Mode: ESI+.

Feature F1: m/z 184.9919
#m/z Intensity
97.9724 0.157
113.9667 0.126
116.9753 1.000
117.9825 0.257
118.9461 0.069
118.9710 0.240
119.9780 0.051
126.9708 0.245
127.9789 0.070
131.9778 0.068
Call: Likely inorganic or metal-containing ion. RT 741 s.

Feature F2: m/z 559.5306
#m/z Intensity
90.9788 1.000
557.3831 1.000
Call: Likely inorganic or metal-containing ion. This scan alone may not settle the call. RT 695 s.

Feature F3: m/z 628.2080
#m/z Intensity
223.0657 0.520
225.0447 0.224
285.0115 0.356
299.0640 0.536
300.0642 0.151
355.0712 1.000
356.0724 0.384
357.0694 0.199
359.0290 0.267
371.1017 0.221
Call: Likely siloxane background ion. RT 544 s.

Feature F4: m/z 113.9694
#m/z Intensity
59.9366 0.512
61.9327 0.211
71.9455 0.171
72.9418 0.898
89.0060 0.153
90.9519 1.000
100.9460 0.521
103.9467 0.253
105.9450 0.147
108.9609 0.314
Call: Likely inorganic or metal-containing ion. RT 743 s.

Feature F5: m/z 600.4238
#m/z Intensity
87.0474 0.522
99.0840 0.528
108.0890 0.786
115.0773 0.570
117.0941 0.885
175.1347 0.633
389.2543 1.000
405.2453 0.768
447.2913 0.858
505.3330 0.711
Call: Low-mass fragments fit 115.0773 C6H11O2+. RT 586 s.

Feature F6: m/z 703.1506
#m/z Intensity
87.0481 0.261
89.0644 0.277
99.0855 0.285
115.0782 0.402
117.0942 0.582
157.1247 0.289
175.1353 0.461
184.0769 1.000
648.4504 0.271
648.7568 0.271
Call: Likely siloxane background ion. This scan alone may not settle the call. RT 570 s.

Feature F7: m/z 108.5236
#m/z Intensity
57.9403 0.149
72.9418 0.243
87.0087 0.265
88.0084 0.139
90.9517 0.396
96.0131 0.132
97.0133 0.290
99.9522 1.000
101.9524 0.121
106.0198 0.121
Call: Likely inorganic or metal-containing ion. RT 742 s.

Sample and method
Organism: Mus musculus
Acquired on: impact
Study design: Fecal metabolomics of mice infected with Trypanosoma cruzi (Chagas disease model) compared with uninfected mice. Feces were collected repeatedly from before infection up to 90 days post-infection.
Run details: health: Chagas disease (infected); time: day 3 post-infection; treatment: Trypanosoma cruzi infection (CL+Luc); extract: 50% methanol; method: LC-MS C18 positive ESI, maXis Impact; material: feces; latitude and longitude as deposited: 32.84 N, 117.26 W; infection phase: post
Repository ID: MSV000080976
